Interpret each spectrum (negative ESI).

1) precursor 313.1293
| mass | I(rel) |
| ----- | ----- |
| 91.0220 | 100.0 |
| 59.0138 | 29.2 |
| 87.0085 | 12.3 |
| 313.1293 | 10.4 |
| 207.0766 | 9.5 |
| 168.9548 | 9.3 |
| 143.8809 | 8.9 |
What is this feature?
Ion formula probably C15H21O7-. Another ion of the same compound would help confirm this. Some main peaks are unassigned, so the spectrum may be mixed. The spectrum may be mixed. Retention time: 19.8 min. CE 30.

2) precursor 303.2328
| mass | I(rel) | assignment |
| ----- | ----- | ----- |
| 59.0140 | 100.0 | C2H3O2- |
| 303.2331 | 74.1 | precursor |
| 87.0090 | 36.5 |  |
| 106.1223 | 25.1 |  |
| 233.0705 | 24.9 |  |
Identity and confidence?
Ion formula C20H31O2-; adduct and structure open. This scan alone may not settle the call. The spectrum may be mixed. Retention time: 19.8 min. CE 30.

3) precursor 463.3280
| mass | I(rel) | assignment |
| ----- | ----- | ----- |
| 283.2650 | 100.0 | C18H35O2- |
| 59.0139 | 99.6 | C2H3O2- |
| 403.3072 | 48.5 | C22H43O6- (loss of C2H4O2) |
| 217.0027 | 32.1 |  |
| 423.9681 | 27.4 |  |
| 280.0515 | 24.2 |  |
| 205.1897 | 24.0 |  |
Annotation?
Ion formula probably C24H47O8-. Another ion of the same compound would help confirm this. The spectrum may be mixed. Retention time: 19.8 min. CE 30.

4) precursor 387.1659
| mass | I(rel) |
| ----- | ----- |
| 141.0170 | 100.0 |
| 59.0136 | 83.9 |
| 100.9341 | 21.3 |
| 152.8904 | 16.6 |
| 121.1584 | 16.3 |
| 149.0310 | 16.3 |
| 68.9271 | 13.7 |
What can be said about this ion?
Ion formula probably C18H27O9-. This scan alone may not settle the call. Some main peaks are unassigned, so the spectrum may be mixed. The spectrum may be mixed. Retention time: 19.8 min. CE 30.

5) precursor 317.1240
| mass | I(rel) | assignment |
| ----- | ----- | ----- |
| 59.0139 | 100.0 | C2H3O2- |
| 99.0453 | 42.8 | C5H7O2- |
| 87.0087 | 36.5 | C3H3O3- |
| 138.1053 | 17.4 |  |
| 235.9744 | 17.2 |  |
| 57.0341 | 16.8 | C3H5O- |
What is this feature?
Ion formula C14H21O8-; adduct and structure open. This scan alone may not settle the call. The spectrum may be mixed. Retention time: 19.8 min. CE 30.

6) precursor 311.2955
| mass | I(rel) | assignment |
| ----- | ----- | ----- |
| 311.2973 | 100.0 | precursor |
| 223.2077 | 60.4 | C15H27O- (loss of C5H12O) |
| 212.1788 | 18.7 |  |
| 167.8934 | 17.2 |  |
Which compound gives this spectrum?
Ion formula probably C20H39O2-. Class: Prenol lipids. The spectrum may be mixed. Retention time: 19.8 min. CE 30.

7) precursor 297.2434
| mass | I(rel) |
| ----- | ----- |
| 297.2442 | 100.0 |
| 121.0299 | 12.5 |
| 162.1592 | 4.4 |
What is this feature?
Ion formula C18H33O3-; adduct and structure open. This scan alone may not settle the call. The spectrum may be mixed. Retention time: 19.8 min. CE 30.

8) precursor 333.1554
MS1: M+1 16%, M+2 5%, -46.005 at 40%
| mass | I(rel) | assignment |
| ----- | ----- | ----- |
| 59.0139 | 100.0 | C2H3O2- |
| 333.1525 | 36.7 | precursor |
| 87.0088 | 27.6 | C3H3O3- |
What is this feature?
Ion formula probably C15H25O8-. Retention time: 19.8 min. CE 30.

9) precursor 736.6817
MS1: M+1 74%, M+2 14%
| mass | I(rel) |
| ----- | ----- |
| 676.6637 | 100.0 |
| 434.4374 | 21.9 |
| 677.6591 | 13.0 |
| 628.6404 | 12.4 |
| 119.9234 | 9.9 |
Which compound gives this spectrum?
Ion formula C46H90NO5-; adduct and structure open. Retention time: 19.8 min. CE 30.

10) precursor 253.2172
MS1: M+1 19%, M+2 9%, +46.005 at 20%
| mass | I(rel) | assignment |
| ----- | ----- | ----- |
| 253.2171 | 100.0 | precursor |
| 209.1551 | 44.7 | C13H21O2- (loss of C3H8) |
| 80.0305 | 7.5 |  |
| 108.9645 | 7.4 |  |
Identity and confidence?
Ion C16H29O2-, likely [M-H]- of C16H30O2; structure open. Retention time: 19.8 min. CE 30.

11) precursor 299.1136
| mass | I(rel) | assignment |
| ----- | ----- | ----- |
| 217.0040 | 100.0 |  |
| 59.0139 | 79.2 | C2H3O2- |
| 87.0088 | 41.7 | C3H3O3- |
| 57.0346 | 24.1 | C3H5O- |
| 89.8933 | 19.6 |  |
What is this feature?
Ion formula probably C14H19O7-. This scan alone may not settle the call. The spectrum may be mixed. Retention time: 19.8 min. CE 30.

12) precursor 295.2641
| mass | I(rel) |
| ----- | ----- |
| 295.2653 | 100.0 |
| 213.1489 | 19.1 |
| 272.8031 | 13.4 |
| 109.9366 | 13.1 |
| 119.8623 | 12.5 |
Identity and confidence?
Ion formula probably C19H35O2-. May be an in-source fragment. The spectrum may be mixed. Retention time: 19.8 min. CE 30.

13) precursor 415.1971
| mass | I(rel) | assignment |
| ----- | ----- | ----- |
| 59.0139 | 100.0 | C2H3O2- |
| 252.1461 | 22.9 |  |
| 87.0089 | 19.1 | C3H3O3- |
Best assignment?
Ion formula C20H31O9-; adduct and structure open. This scan alone may not settle the call. The spectrum may be mixed. Retention time: 19.8 min. CE 30.

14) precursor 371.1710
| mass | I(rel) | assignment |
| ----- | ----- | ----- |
| 59.0139 | 100.0 | C2H3O2- |
| 145.8467 | 31.9 |  |
| 217.0349 | 28.9 | C8H9O7- |
| 116.9029 | 28.2 |  |
| 140.9914 | 27.4 |  |
What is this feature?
Ion formula C18H27O8-; adduct and structure open. This scan alone may not settle the call. The spectrum may be mixed. Retention time: 19.8 min. CE 30.

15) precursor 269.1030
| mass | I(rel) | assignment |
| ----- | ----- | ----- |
| 143.0714 | 100.0 | C7H11O3- |
| 237.9069 | 74.5 |  |
Annotation?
Ion formula probably C13H17O6-. The spectrum may be mixed. Retention time: 19.8 min. CE 30.

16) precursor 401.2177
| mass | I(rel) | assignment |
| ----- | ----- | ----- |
| 59.0139 | 100.0 | C2H3O2- |
| 82.0432 | 26.0 |  |
| 61.0122 | 22.9 |  |
| 152.9149 | 22.1 |  |
| 62.9829 | 21.8 |  |
What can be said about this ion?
Ion formula probably C20H33O8-. The spectrum may be mixed. Retention time: 19.8 min. CE 30.

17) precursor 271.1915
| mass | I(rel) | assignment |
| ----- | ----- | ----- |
| 271.1911 | 100.0 | precursor |
| 87.0090 | 78.6 | C3H3O3- |
| 59.0138 | 68.9 | C2H3O2- |
| 91.9130 | 45.1 |  |
| 130.1139 | 44.1 |  |
Best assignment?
Ion formula probably C15H27O4-. The spectrum may be mixed. Retention time: 19.8 min. CE 30.

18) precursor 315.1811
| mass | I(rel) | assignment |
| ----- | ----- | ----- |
| 59.0138 | 100.0 | C2H3O2- |
| 315.1825 | 39.9 | precursor |
| 87.0088 | 31.9 | C3H3O3- |
| 255.2338 | 24.0 |  |
| 125.0598 | 19.3 |  |
| 168.9323 | 18.4 |  |
Best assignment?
Ion formula probably C16H27O6-. The spectrum may be mixed. Retention time: 19.8 min. CE 30.

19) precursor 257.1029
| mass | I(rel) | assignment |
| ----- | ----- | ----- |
| 257.1030 | 100.0 | precursor |
| 153.0917 | 61.2 | C9H13O2- |
| 87.0089 | 41.8 | C3H3O3- |
| 203.9736 | 37.8 |  |
| 97.0655 | 37.5 | C6H9O- |
| 155.0718 | 35.6 | C8H11O3- |
| 55.8955 | 32.9 |  |
| 219.1402 | 32.0 |  |
| 60.9093 | 28.1 |  |
| 119.9615 | 26.2 |  |
What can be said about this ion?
Ion formula probably C12H17O6-. The spectrum may be mixed. Retention time: 19.8 min. CE 30.

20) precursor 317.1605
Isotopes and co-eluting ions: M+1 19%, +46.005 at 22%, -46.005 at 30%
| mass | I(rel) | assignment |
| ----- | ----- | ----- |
| 59.0138 | 100.0 | C2H3O2- |
| 99.0454 | 43.4 | C5H7O2- |
| 235.9728 | 30.6 |  |
| 87.0089 | 26.2 | C3H3O3- |
| 234.9756 | 26.0 |  |
| 57.0345 | 25.1 | C3H5O- |
| 317.1613 | 24.3 | precursor |
| 257.1022 | 21.6 | C12H17O6- (loss of C3H8O) |
| 257.1364 | 15.0 |  |
What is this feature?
Ion formula probably C15H25O7-. Retention time: 19.8 min. CE 30.

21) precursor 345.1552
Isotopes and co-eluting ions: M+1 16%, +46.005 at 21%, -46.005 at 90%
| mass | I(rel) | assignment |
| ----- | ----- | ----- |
| 59.0139 | 100.0 | C2H3O2- |
| 345.1548 | 39.4 | precursor |
| 87.0087 | 35.4 | C3H3O3- |
| 62.9729 | 30.8 |  |
| 275.7479 | 24.0 |  |
What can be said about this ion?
Ion formula probably C16H25O8-. Retention time: 19.8 min. CE 30.

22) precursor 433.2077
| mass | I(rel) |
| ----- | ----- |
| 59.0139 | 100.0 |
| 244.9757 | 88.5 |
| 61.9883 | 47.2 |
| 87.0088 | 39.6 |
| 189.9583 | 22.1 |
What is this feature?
Ion formula probably C20H33O10-. This scan alone may not settle the call. Some main peaks are unassigned, so the spectrum may be mixed. The spectrum may be mixed. Retention time: 19.8 min. CE 30.

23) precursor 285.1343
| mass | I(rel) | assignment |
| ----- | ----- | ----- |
| 121.0296 | 100.0 | C7H5O2- |
| 59.0138 | 62.4 | C2H3O2- |
| 203.0328 | 22.7 |  |
| 199.0602 | 14.6 | C9H11O5- (loss of C5H10O) |
| 53.0426 | 13.0 |  |
| 87.0090 | 12.3 | C3H3O3- |
| 95.9408 | 12.2 |  |
Which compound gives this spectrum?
Ion formula probably C14H21O6-. The spectrum may be mixed. Retention time: 19.8 min. CE 30.

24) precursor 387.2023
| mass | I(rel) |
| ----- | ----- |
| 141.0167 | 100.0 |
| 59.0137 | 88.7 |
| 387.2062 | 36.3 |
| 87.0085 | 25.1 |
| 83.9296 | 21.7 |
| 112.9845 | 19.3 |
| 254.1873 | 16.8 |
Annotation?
Ion formula probably C19H31O8-. This scan alone may not settle the call. The spectrum may be mixed. Retention time: 19.8 min. CE 30.

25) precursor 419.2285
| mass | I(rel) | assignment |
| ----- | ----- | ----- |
| 59.0138 | 100.0 | C2H3O2- |
| 337.2367 | 37.0 |  |
| 57.0345 | 29.8 | C3H5O- |
| 123.0560 | 27.7 |  |
| 61.0672 | 26.9 |  |
Identity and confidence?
Ion formula C20H35O9-; adduct and structure open. This scan alone may not settle the call. The spectrum may be mixed. Retention time: 19.8 min. CE 30.

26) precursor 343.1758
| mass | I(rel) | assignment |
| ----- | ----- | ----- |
| 59.0139 | 100.0 | C2H3O2- |
| 112.9857 | 38.3 |  |
| 283.2650 | 37.4 |  |
| 87.0086 | 30.7 | C3H3O3- |
| 311.0459 | 25.6 |  |
| 217.0036 | 22.0 |  |
Best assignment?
Ion formula probably C17H27O7-. This scan alone may not settle the call. The spectrum may be mixed. Retention time: 19.8 min. CE 30.

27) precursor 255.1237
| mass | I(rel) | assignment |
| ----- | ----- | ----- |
| 173.0457 | 100.0 | C7H9O5- (loss of C6H10) |
| 172.9576 | 72.8 |  |
| 59.0134 | 72.1 | C2H3O2- |
| 76.9328 | 65.7 |  |
| 149.0979 | 65.2 | C10H13O- |
What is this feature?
Ion formula probably C13H19O5-. The spectrum may be mixed. Retention time: 19.8 min. CE 30.

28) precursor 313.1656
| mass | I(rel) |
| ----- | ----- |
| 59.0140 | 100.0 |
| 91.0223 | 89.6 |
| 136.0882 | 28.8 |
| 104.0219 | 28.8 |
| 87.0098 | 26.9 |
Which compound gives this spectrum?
Ion formula probably C16H25O6-. Another ion of the same compound would help confirm this. The spectrum may be mixed. Retention time: 19.8 min. CE 30.

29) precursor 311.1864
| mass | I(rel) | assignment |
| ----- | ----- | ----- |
| 223.2075 | 100.0 | C15H27O- (loss of C2O4) |
| 267.1982 | 31.8 |  |
| 56.9822 | 29.1 |  |
Identity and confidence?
Ion formula probably C17H27O5-. The spectrum may be mixed. Retention time: 19.9 min. CE 30.

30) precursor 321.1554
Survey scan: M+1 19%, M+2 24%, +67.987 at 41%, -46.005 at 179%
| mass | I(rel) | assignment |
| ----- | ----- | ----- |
| 59.0140 | 100.0 | C2H3O2- |
| 113.0616 | 57.6 | C6H9O2- |
| 97.0655 | 55.9 | C6H9O- |
| 78.0659 | 48.7 |  |
| 316.1251 | 48.7 |  |
| 61.9879 | 46.2 |  |
Best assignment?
Ion formula C14H25O8-; adduct and structure open. This scan alone may not settle the call. Retention time: 19.9 min. CE 30.

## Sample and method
Organism: Caenorhabditis elegans
Acquired on: Thermo Orbitrap ID-X Tribrid
Method: negative mode lipidomics, C18
Medium: NGM plates with OP50, 51 mM NaCl
Time: day 1 adult
Material: whole worms (day 1 adults)
Genotype: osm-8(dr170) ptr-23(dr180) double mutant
Sample: sample source: C.Elegans tissue
Project: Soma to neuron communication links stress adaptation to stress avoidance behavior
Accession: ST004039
